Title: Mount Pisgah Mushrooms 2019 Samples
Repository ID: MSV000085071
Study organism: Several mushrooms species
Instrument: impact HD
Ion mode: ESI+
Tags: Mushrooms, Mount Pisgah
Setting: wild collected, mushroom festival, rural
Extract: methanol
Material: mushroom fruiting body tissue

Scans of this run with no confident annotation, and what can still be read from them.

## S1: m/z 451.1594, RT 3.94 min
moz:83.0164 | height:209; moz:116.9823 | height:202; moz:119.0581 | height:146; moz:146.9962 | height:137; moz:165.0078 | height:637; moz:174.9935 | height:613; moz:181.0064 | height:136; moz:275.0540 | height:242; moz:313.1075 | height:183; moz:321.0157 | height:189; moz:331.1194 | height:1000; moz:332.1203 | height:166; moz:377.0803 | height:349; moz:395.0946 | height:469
Losses from the precursor: C4H8 to 395.0946.

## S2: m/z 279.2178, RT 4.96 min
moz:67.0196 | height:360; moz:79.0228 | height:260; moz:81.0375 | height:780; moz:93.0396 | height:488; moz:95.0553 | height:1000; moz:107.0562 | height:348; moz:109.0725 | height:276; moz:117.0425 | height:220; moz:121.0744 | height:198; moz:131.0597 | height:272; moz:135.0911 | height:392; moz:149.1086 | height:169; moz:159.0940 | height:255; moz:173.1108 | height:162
Not annotated.

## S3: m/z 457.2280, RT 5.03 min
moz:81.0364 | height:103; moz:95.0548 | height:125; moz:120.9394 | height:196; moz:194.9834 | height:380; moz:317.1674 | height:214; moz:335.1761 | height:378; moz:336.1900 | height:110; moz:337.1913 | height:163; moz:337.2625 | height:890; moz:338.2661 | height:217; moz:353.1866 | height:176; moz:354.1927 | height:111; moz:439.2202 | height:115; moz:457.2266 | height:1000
No annotation.

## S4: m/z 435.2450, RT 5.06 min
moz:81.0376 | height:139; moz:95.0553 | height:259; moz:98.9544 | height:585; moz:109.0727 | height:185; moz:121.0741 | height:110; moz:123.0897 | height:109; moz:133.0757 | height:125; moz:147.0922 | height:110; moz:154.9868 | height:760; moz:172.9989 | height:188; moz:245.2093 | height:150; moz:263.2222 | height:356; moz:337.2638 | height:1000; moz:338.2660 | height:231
No confident match or formula.

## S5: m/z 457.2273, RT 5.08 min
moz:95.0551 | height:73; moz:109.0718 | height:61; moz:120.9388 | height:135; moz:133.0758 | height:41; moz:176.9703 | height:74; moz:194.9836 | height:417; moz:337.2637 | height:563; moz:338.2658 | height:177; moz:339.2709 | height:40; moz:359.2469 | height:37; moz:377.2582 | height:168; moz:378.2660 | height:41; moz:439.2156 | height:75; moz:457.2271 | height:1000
Losses from the precursor: H2O to 439.2156, HPO3 to 377.2582.

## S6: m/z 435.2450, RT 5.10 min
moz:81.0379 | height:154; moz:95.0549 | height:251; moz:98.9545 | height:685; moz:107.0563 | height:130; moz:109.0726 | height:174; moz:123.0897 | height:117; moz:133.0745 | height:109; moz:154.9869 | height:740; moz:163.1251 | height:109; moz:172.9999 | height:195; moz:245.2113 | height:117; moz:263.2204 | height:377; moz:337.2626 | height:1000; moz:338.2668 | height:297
No annotation.

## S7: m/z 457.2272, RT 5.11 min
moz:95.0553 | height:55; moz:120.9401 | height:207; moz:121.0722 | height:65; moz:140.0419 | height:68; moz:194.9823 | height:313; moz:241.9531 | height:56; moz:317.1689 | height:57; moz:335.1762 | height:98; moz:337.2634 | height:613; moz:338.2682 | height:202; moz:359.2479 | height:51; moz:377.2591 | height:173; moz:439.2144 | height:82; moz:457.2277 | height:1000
Losses from the precursor: H2O to 439.2144, HPO3 to 377.2591.

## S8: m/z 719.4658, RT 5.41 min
moz:95.0543 | height:194; moz:120.9381 | height:354; moz:184.0509 | height:269 | ion:C12H8O2+•; moz:263.2227 | height:118 | ion:C14H31O4+; moz:337.2634 | height:164; moz:575.4977 | height:315; moz:576.5068 | height:174; moz:599.5033 | height:744 | ion:C37H68NaO4+; moz:600.5070 | height:247; moz:601.5145 | height:197; moz:621.4883 | height:1000 | ion:C39H66NaO4+ loss of H3PO4; moz:622.4893 | height:464; moz:717.4592 | height:164; moz:719.4711 | height:317
Ion formula probably C39H69NaO8P+.

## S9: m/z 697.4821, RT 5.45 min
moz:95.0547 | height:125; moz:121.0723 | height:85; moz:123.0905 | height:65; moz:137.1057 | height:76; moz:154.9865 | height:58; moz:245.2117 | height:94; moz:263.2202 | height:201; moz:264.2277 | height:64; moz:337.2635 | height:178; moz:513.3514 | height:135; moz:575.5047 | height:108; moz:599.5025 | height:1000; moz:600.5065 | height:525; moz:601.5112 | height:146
Ion C39H70O8P+, likely [M+H]+ of C39H69O8P; structure open.

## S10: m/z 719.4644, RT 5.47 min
moz:95.0557 | height:143; moz:123.0882 | height:133; moz:184.0519 | height:324 | ion:C12H8O2+•; moz:439.2209 | height:95 | ion:C21H37NaO6P+; moz:575.5017 | height:412; moz:576.5090 | height:89; moz:599.5017 | height:749 | ion:C37H68NaO4+; moz:600.5054 | height:289; moz:601.5080 | height:177; moz:621.4882 | height:1000 | ion:C39H66NaO4+ loss of H3PO4; moz:622.4870 | height:503; moz:623.4941 | height:107; moz:717.4498 | height:89; moz:719.4647 | height:421 | ion:C39H69NaO8P+ precursor
Ion formula probably C39H69NaO8P+.

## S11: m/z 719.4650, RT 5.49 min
moz:120.9388 | height:248; moz:184.0502 | height:216; moz:263.2204 | height:140 | ion:C14H31O4+; moz:439.2143 | height:108; moz:575.5046 | height:338 | ion:C37H67O4+; moz:576.5057 | height:276; moz:599.5037 | height:914 | ion:C37H68NaO4+; moz:600.5063 | height:375; moz:601.5087 | height:153; moz:621.4824 | height:1000 | ion:C39H66NaO4+ loss of H3PO4; moz:622.4893 | height:547; moz:623.4917 | height:97; moz:717.4509 | height:103; moz:719.4656 | height:567 | ion:C39H69NaO8P+ precursor
Ion formula probably C39H69NaO8P+.

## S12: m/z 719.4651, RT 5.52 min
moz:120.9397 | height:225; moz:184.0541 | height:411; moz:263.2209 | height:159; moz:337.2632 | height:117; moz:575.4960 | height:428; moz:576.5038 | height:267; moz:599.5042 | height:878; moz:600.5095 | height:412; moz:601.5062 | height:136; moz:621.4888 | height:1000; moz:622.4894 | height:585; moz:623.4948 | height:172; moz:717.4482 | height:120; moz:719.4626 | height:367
Ion formula probably C39H69NaO8P+.

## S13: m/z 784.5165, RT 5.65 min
moz:184.0525 | height:1000; moz:185.0557 | height:59; moz:207.9790 | height:20; moz:263.2214 | height:47 | ion:C14H31O4+; moz:337.2625 | height:39; moz:350.2587 | height:39; moz:599.5026 | height:511; moz:600.5065 | height:233; moz:601.5098 | height:61; moz:782.5729 | height:64
Likely the lipid PS 34:1 (C40H76NO10P, [M+Na]+). Another ion of the same compound would help confirm this.

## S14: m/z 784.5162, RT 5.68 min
moz:184.0526 | height:1000; moz:185.0552 | height:49; moz:207.9784 | height:30; moz:263.2229 | height:52 | ion:C14H31O4+; moz:337.2636 | height:42; moz:350.2591 | height:30; moz:599.5024 | height:471; moz:600.5062 | height:226; moz:601.5104 | height:53; moz:782.5728 | height:61
Likely the lipid PS 34:1 (C40H76NO10P, [M+Na]+). Another ion of the same compound would help confirm this.

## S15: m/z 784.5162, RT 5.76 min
moz:95.0553 | height:23; moz:184.0525 | height:1000; moz:185.0560 | height:48; moz:207.9789 | height:29; moz:263.2223 | height:47 | ion:C14H31O4+; moz:337.2626 | height:48; moz:350.2590 | height:35; moz:599.5023 | height:505; moz:600.5062 | height:244; moz:601.5097 | height:54; moz:782.5720 | height:68
A weak lead: PS 34:1, C40H76NO10P, [M+Na]+. Another ion of the same compound would help confirm this.

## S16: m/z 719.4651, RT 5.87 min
moz:120.9390 | height:251; moz:123.0891 | height:58; moz:184.0528 | height:104 | ion:C12H8O2+•; moz:263.2208 | height:92 | ion:C14H31O4+; moz:575.5023 | height:252; moz:576.5039 | height:115; moz:599.5043 | height:658 | ion:C37H68NaO4+; moz:600.5090 | height:276; moz:601.5167 | height:120; moz:621.4843 | height:1000 | ion:C39H66NaO4+ loss of H3PO4; moz:622.4875 | height:381; moz:623.4969 | height:89; moz:717.4498 | height:66; moz:719.4640 | height:394 | ion:C39H69NaO8P+ precursor
Ion formula probably C39H69NaO8P+.

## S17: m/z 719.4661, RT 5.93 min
moz:120.9387 | height:323; moz:184.0517 | height:73; moz:263.2255 | height:76; moz:439.2149 | height:72; moz:457.2320 | height:79 | ion:C21H39NaO7P+; moz:575.4987 | height:248; moz:576.5068 | height:103; moz:599.5035 | height:591 | ion:C37H68NaO4+; moz:600.5078 | height:254; moz:601.5088 | height:145; moz:621.4861 | height:1000 | ion:C39H66NaO4+ loss of H3PO4; moz:622.4886 | height:415; moz:623.4909 | height:80; moz:719.4631 | height:387 | ion:C39H69NaO8P+ precursor
Ion formula probably C39H69NaO8P+.

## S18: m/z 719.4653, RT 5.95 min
moz:95.0547 | height:63; moz:120.9391 | height:267; moz:184.0512 | height:97; moz:263.2211 | height:127 | ion:C14H31O4+; moz:575.5015 | height:313; moz:576.5051 | height:174; moz:599.5006 | height:731 | ion:C37H68NaO4+; moz:600.5021 | height:323; moz:601.5081 | height:109; moz:621.4841 | height:1000 | ion:C39H66NaO4+ loss of H3PO4; moz:622.4899 | height:498; moz:623.4894 | height:87; moz:717.4787 | height:75; moz:719.4654 | height:464 | ion:C39H69NaO8P+ precursor
Ion formula probably C39H69NaO8P+.

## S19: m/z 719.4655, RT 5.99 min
moz:95.0556 | height:90; moz:120.9384 | height:250; moz:123.0912 | height:91; moz:263.2221 | height:123 | ion:C14H31O4+; moz:437.1862 | height:112; moz:575.5010 | height:367; moz:576.5062 | height:136; moz:599.5036 | height:645 | ion:C37H68NaO4+; moz:600.5039 | height:335; moz:601.5091 | height:133; moz:621.4841 | height:1000 | ion:C39H66NaO4+ loss of H3PO4; moz:622.4900 | height:514 | ion:C39H67NaO4+•; moz:623.4922 | height:92; moz:719.4627 | height:410 | ion:C39H69NaO8P+ precursor
Ion formula probably C39H69NaO8P+.

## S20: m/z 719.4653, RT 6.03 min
moz:120.9400 | height:209; moz:184.0540 | height:94; moz:263.2236 | height:118; moz:439.2189 | height:89; moz:575.5017 | height:258; moz:576.5061 | height:169; moz:599.5038 | height:638 | ion:C37H68NaO4+; moz:600.5071 | height:310; moz:601.5082 | height:105; moz:621.4846 | height:1000 | ion:C39H66NaO4+ loss of H3PO4; moz:622.4888 | height:470; moz:623.4929 | height:156; moz:717.4910 | height:113; moz:719.4658 | height:478 | ion:C39H69NaO8P+ precursor
Ion formula probably C39H69NaO8P+.

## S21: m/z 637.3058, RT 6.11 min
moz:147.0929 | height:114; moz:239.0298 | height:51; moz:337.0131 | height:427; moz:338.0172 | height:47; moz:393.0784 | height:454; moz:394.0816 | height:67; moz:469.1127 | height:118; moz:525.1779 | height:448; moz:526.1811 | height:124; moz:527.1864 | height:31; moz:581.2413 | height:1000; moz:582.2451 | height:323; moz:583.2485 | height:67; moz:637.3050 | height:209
Losses from the precursor: C4H8 to 581.2413. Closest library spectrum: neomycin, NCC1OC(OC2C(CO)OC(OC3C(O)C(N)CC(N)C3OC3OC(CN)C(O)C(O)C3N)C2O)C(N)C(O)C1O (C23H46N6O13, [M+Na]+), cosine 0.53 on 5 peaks; too weak to name it.

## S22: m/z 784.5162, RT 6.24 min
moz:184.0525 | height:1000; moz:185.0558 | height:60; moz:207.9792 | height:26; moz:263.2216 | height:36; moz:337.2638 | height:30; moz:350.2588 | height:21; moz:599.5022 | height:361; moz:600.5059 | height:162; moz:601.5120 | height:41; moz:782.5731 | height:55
Likely the lipid PS 34:1 (C40H76NO10P, [M+Na]+). Another ion of the same compound would help confirm this.

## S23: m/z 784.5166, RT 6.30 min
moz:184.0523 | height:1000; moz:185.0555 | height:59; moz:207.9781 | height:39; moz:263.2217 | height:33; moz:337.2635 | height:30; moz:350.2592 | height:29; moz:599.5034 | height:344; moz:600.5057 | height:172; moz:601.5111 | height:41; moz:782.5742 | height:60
Likely the lipid PS 34:1 (C40H76NO10P, [M+Na]+). Another ion of the same compound would help confirm this.

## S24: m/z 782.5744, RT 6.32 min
moz:184.0525 | height:1000; moz:185.0554 | height:63; moz:207.9790 | height:34; moz:263.2221 | height:25; moz:337.2640 | height:28; moz:350.2586 | height:21; moz:599.5031 | height:317 | ion:C39H67O4+; moz:600.5068 | height:123; moz:782.5731 | height:56 | ion:C44H81NO8P+ precursor
Ion formula probably C44H81NO8P+. Another ion of the same compound would help confirm this.

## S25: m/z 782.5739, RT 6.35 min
moz:124.9728 | height:21; moz:184.0525 | height:1000; moz:185.0561 | height:63; moz:207.9794 | height:37; moz:263.2224 | height:25; moz:337.2624 | height:25; moz:599.5032 | height:271 | ion:C39H67O4+; moz:600.5058 | height:108; moz:782.5724 | height:59 | ion:C44H81NO8P+ precursor
A weak lead: PC 36:4, C44H80NO8P, [M+H]+. Another ion of the same compound would help confirm this.

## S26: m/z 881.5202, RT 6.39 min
moz:184.0527 | height:39; moz:264.9934 | height:30; moz:283.0053 | height:1000 | ion:C4H12O12P+; moz:284.0113 | height:76; moz:285.0219 | height:474 | ion:C4H14O12P+; moz:286.0228 | height:58; moz:575.5009 | height:44 | ion:C37H67O4+; moz:599.5002 | height:198 | ion:C39H67O4+; moz:600.5035 | height:133; moz:601.5101 | height:57; moz:621.4817 | height:70; moz:622.4899 | height:48; moz:879.7556 | height:26; moz:881.5199 | height:269 | ion:C47H78O13P+ precursor
Ion formula probably C47H78O13P+. Another ion of the same compound would help confirm this.

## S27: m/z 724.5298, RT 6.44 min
moz:81.0371 | height:40; moz:95.0557 | height:43; moz:109.0729 | height:46; moz:123.0898 | height:42; moz:182.0367 | height:58; moz:184.0515 | height:46; moz:263.2223 | height:84 | ion:C14H31O4+; moz:337.2627 | height:116 | ion:C20H35NO3+•; moz:444.2800 | height:55; moz:599.5026 | height:1000 | ion:C39H67O4+; moz:600.5068 | height:474; moz:601.5123 | height:201; moz:602.5190 | height:41; moz:623.4909 | height:43
Ion formula probably C41H75NO7P+.

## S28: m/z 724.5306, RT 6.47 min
moz:95.0546 | height:49; moz:123.0900 | height:46; moz:137.1068 | height:30; moz:182.0366 | height:68; moz:184.0529 | height:30; moz:263.2211 | height:118 | ion:C14H31O4+; moz:337.2645 | height:118; moz:338.2658 | height:32; moz:444.2836 | height:33; moz:599.5038 | height:1000 | ion:C39H67O4+; moz:600.5059 | height:465; moz:601.5114 | height:165; moz:602.5175 | height:46; moz:623.4904 | height:32
Ion formula probably C41H75NO7P+.

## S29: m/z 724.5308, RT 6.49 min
moz:81.0373 | height:30; moz:95.0560 | height:33; moz:109.0733 | height:30; moz:121.0750 | height:29; moz:123.0901 | height:48; moz:182.0366 | height:70; moz:263.2216 | height:100 | ion:C14H31O4+; moz:264.2257 | height:26; moz:337.2628 | height:109 | ion:C20H35NO3+•; moz:444.2810 | height:43; moz:599.5029 | height:1000 | ion:C39H67O4+; moz:600.5059 | height:450; moz:601.5114 | height:145; moz:602.5152 | height:26
Ion formula probably C41H75NO7P+.
